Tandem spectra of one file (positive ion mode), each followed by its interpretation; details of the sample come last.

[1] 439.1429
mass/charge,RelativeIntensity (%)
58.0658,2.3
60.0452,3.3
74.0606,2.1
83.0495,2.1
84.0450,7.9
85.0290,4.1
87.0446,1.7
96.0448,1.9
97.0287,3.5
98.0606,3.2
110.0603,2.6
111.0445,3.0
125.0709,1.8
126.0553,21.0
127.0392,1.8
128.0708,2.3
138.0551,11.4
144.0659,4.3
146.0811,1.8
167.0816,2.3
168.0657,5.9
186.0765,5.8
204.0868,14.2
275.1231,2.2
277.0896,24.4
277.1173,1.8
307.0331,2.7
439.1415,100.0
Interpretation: Small ions: 168.0657 C8H10NO3+, 167.0816 C8H11N2O2+, 144.0659 C6H10NO3+, 138.0551 C7H8NO2+, 128.0708 C6H10NO2+, 127.0392 C6H7O3+, 126.0553 C6H8NO2+, 125.0709 C6H9N2O+, 111.0445 C6H7O2+, 110.0603 C6H8NO+, 98.0606 C5H8NO+, 97.0287 C5H5O2+, 96.0448 C5H6NO+, 87.0446 C4H7O2+, 85.0290 C4H5O2+, 84.0450 C4H6NO+, 83.0495 C5H7O+, 74.0606 C3H8NO+. Often a marker: 84.0450 (glutamate or glutamine fragment); isomers are possible. RT 53 s.

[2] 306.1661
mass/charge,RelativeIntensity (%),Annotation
59.0611,12.1,C2H7N2+
74.0607,5.0,C3H8NO+
80.9484,44.5,
82.9454,7.0,
83.0609,5.7,C4H7N2+
110.0604,4.6,C6H8NO+ loss of C6H16N2O5
125.0711,17.6,C6H9N2O+ loss of C6H15NO5
134.0603,4.9,C8H8NO+ loss of C4H16N2O5
135.0439,6.5,C8H7O2+ loss of C4H17N3O4
142.0502,4.6,C6H8NO3+ loss of C6H16N2O3
152.0707,15.0,C8H10NO2+ loss of C4H14N2O4
164.9205,17.2,
167.0820,5.2,C8H11N2O2+ loss of C4H13NO4
168.0656,10.1,C8H10NO3+ loss of C4H14N2O3
179.0816,21.0,C9H11N2O2+ loss of C3H13NO4
187.1078,10.2,C8H15N2O3+ loss of C4H9NO3
193.0970,6.8,C10H13N2O2+ loss of C2H11NO4
194.0816,7.9,C10H12NO3+ loss of C2H12N2O3
212.0919,17.9,C10H14NO4+ loss of C2H10N2O2
229.1182,5.9,C10H17N2O4+ loss of C2H7NO2
230.1022,8.8,C10H16NO5+ loss of C2H8N2O
235.1077,4.5,C12H15N2O3+ loss of H9NO3
252.1345,9.8,C12H18N3O3+ loss of 3 H2O
270.1445,9.7,
271.1288,11.8,C12H19N2O5+ loss of H2O + NH3
288.1554,23.8,C12H22N3O5+ loss of H2O
289.1394,49.8,C12H21N2O6+ loss of NH3
306.1657,100.0,precursor
Interpretation: Likely formula C12H23N3O6 ([M+H]+, ion C12H24N3O6+). RT 38 s.

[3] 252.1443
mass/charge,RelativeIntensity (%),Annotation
58.0658,7.3,C3H8N+ loss of C7H14O6
60.0815,8.2,C3H10N+ loss of C7H12O6
70.0657,6.3,C4H8N+ loss of C6H14O6
72.0815,17.6,C4H10N+ loss of C6H12O6
74.0607,9.5,C3H8NO+ loss of C7H14O5
84.0450,5.0,C4H6NO+ loss of C6H16O5
84.0814,11.7,C5H10N+ loss of C5H12O6
86.0970,10.6,C5H12N+ loss of C5H10O6
87.0447,9.0,C4H7O2+ loss of C6H15NO4
88.0398,8.6,C3H6NO2+ loss of C7H16O4
102.0555,4.7,C4H8NO2+ loss of C6H14O4
104.1074,100.0,C5H14NO+ loss of C5H8O5
114.0553,8.0,C5H8NO2+ loss of C5H14O4
129.0548,4.7,C6H9O3+ loss of C4H13NO3
132.0656,4.8,C5H10NO3+ loss of C5H12O3
132.1022,15.5,C6H14NO2+ loss of C4H8O4
142.0500,11.1,
142.0866,4.9,C7H12NO2+ loss of C3H10O4
156.0656,6.7,C7H10NO3+ loss of C3H12O3
160.0602,7.1,
160.0970,11.4,C7H14NO3+ loss of C3H8O3
174.0768,7.9,C7H12NO4+ loss of C3H10O2
181.1334,9.5,
192.0867,5.3,C7H14NO5+ loss of C3H8O
220.0812,5.7,
229.0653,20.5,
234.0960,11.4,
252.1436,83.4,precursor
Interpretation: Likely formula C10H22NO6 ([M]+, ion C10H22NO6+). RT 41 s.
Structure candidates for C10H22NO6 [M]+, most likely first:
- C[N+](C)(C)CCOC(=O)C(O)C(O)C(O)CO (in silico) 0.16
- not listed 0.84

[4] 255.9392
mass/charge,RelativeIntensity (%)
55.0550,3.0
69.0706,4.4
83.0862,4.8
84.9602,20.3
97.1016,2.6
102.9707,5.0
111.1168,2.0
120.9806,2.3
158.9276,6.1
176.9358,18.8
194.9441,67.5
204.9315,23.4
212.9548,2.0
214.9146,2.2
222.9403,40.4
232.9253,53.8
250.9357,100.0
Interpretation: Likely inorganic or metal-containing ion. RT 9 s.

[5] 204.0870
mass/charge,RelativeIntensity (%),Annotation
60.0452,7.7,C2H6NO+ loss of C6H8O4
61.0292,4.3,C2H5O2+ loss of C6H9NO3
69.0342,4.0,
71.0498,9.4,C4H7O+ loss of C4H7NO4
74.0608,4.6,C3H8NO+ loss of C5H6O4
84.0450,60.1,C4H6NO+ loss of C4H8O4
84.0813,5.5,C5H10N+ loss of C3H4O5
85.0289,3.8,
85.0846,4.2,
87.0684,4.8,
96.0449,8.0,C5H6NO+ loss of C3H8O4
97.0289,7.7,C5H5O2+ loss of C3H9NO3
98.0605,13.7,C5H8NO+ loss of C3H6O4
99.0444,4.3,C5H7O2+ loss of C3H7NO3
111.0444,4.4,C6H7O2+ loss of C2H7NO3
126.0552,100.0,C6H8NO2+ loss of C2H6O3
126.0914,6.8,C7H12NO+ loss of CH2O4
127.0393,4.7,C6H7O3+ loss of C2H7NO2
127.0952,12.5,
128.0707,6.8,C6H10NO2+ loss of C2H4O3
130.0864,4.9,C6H12NO2+ loss of C2H2O3
138.0551,74.8,C7H8NO2+ loss of CH6O3
144.0657,30.8,C6H10NO3+ loss of C2H4O2
168.0657,14.2,C8H10NO3+ loss of 2 H2O
172.0608,5.0,C7H10NO4+ loss of CH4O
186.0766,8.6,C8H12NO4+ loss of H2O
186.1127,5.5,
204.0858,9.3,precursor
Interpretation: Likely N-acetylglucosamine, CC(=O)NC1C(O)OC(CO)C(O)C1O or a close isomer (C8H15NO6, [M+H-H2O]+). Class: Organooxygen compounds. RT 57 s.
Structure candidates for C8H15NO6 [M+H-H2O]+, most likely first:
- N-acetylglucosamine, CC(=O)NC1C(O)OC(CO)C(O)C1O 0.44
- N-Acetyl-D-Mannosamine, CC(=O)NC(C=O)C(O)C(O)C(O)CO 0.05
- not listed 0.51

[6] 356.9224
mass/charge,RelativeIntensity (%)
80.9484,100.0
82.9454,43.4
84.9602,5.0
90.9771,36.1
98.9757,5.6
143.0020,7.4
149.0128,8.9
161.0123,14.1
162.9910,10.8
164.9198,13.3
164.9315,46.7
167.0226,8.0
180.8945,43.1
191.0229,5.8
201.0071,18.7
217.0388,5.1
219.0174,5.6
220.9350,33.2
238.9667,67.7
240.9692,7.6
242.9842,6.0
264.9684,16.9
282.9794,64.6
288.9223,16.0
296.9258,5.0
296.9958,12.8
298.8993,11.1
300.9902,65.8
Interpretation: Likely inorganic or metal-containing ion. RT 37 s.

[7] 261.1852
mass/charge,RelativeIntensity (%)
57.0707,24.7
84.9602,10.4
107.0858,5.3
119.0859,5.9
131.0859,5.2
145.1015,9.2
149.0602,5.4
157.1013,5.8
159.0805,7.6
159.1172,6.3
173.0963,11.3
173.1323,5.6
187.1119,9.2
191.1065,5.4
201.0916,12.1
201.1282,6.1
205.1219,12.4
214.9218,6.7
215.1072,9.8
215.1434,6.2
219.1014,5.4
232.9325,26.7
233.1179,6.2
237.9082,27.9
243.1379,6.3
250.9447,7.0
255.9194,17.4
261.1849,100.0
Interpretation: Tentative composition C17H25O2+. A better scan would help confirm this. RT 26 s.

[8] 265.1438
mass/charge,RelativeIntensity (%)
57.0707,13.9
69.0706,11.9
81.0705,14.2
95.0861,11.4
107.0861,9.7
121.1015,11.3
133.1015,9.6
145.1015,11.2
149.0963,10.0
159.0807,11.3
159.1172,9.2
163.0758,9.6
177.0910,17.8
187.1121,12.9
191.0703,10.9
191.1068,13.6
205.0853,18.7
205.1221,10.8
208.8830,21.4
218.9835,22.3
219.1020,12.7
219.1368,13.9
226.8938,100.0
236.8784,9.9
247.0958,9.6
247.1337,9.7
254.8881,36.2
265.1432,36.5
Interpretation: Composition C15H21O4+; not identified further. RT 12 s.

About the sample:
Source given for the study: dissolved organic matter
MS platform: Q Exactive Plus
Study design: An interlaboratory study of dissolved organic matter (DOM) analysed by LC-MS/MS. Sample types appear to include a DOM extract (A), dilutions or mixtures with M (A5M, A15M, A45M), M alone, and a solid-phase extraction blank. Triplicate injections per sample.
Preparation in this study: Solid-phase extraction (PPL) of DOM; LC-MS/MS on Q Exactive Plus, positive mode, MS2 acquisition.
Material: dissolved organic matter, PPL extract
Study: NIOZ data for DOM interlaboratory study
Tags: NIOZ DOM interlaboratory study data
